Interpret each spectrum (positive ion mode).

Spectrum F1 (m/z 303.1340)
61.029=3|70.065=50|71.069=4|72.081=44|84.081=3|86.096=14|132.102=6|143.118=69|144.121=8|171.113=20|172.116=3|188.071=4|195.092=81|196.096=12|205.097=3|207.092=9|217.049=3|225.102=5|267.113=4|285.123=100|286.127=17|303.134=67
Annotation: Mass differences fit H2O to 285.123. Tentatively Aspergillspin B, OCC(O)C(O)CC(O)c1nccc2c1[nH]c1ccccc12 (C16H18N2O4, [M+H]+). (p = 0.53). Elutes at 2.1 min.
Structure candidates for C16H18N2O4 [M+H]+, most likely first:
0.53 Aspergillspin B, OCC(O)C(O)CC(O)c1nccc2c1[nH]c1ccccc12
0.47 none of these

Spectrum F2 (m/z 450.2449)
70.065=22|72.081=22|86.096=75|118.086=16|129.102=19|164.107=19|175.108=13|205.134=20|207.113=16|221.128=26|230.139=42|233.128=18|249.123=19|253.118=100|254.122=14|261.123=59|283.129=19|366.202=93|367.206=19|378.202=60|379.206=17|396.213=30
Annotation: Likely magnesium adduct ion: MgC18H39N4O5Cl+. (p = 0.74). Elutes at 2.1 min.

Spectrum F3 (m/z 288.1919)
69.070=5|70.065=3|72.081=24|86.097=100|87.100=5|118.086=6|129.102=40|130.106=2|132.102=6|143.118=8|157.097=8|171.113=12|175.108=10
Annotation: [M+H]+ of C13H25N3O4; a weak lead is Ile-Gly-Val, CCC(C)C(N)C(=O)NCC(=O)NC(C(=O)O)C(C)C or something close to it. Class: Polypeptides. (p = 0.56). Elutes at 2.1 min.
Structure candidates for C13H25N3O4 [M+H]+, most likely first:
0.56 Ile-Gly-Val, CCC(C)C(N)C(=O)NCC(=O)NC(C(=O)O)C(C)C
0.06 Leu-Gly-Val, CC(C)CC(N)C(=O)NCC(=O)NC(C(=O)O)C(C)C
0.38 none of these

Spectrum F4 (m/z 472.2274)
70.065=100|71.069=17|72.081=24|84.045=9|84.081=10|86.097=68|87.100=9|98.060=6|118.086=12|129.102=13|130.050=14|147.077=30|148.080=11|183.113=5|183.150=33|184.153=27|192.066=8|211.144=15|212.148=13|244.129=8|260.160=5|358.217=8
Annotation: By mass alone: 147.077 C5H11N2O3+, 130.050 C5H8NO3+, 129.102 C6H13N2O+, 118.086 C5H12NO2+, 86.097 C5H12N+, 84.081 C5H10N+, 72.081 C4H10N+, 70.065 C4H8N+. Possible markers: 86.097 (leucine or isoleucine immonium), 70.065 (proline immonium). Elutes at 2.1 min.

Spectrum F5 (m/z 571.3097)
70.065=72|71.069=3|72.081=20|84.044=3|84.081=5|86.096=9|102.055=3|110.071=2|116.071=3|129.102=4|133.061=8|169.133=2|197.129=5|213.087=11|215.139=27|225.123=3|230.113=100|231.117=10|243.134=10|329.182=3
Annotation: By mass alone: 86.096 C5H12N+, 72.081 C4H10N+, 70.065 C4H8N+. Possible markers: 70.065 (proline immonium). Elutes at 2.1 min.

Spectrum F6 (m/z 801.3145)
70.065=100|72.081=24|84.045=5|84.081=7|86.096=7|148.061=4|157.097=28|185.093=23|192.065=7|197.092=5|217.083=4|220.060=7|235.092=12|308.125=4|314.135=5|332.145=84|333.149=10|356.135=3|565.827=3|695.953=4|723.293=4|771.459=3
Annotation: By mass alone: 157.097 C7H13N2O2+, 86.096 C5H12N+, 84.081 C5H10N+, 72.081 C4H10N+, 70.065 C4H8N+. Possible markers: 70.065 (proline immonium). Elutes at 2.2 min.

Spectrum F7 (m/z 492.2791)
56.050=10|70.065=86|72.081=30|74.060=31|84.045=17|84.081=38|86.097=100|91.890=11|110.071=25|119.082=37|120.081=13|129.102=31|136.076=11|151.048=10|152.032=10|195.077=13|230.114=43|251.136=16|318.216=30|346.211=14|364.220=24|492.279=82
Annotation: Likely formula C22H39N5O6 ([M+Na]+, ion C22H39N5NaO6+). (p = 0.88). Elutes at 2.2 min.

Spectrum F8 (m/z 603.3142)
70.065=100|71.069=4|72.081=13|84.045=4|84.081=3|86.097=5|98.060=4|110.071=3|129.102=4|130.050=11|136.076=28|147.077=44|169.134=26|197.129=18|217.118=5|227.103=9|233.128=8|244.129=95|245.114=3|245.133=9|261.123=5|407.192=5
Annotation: [M+H]+ of C29H42N6O8; probably CC(C)C(N)C(=O)N1CCCC1C(=O)NC(Cc1ccc(O)cc1)C(=O)N1CCCC1C(=O)NC(CCC(N)=O)C(=O)O or a near isomer. Class: Polypeptides. (p = 0.78). Elutes at 2.2 min.
Structure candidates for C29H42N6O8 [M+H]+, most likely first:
0.78 CC(C)C(N)C(=O)N1CCCC1C(=O)NC(Cc1ccc(O)cc1)C(=O)N1CCCC1C(=O)NC(CCC(N)=O)C(=O)O
0.22 none of these

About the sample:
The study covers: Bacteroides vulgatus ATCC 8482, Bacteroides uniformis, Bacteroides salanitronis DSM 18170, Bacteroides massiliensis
Mass spectrometer: Q Exactive
Preparation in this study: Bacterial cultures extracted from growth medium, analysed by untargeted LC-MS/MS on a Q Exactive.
Strain: Lactobacillus johnsonii
Dataset: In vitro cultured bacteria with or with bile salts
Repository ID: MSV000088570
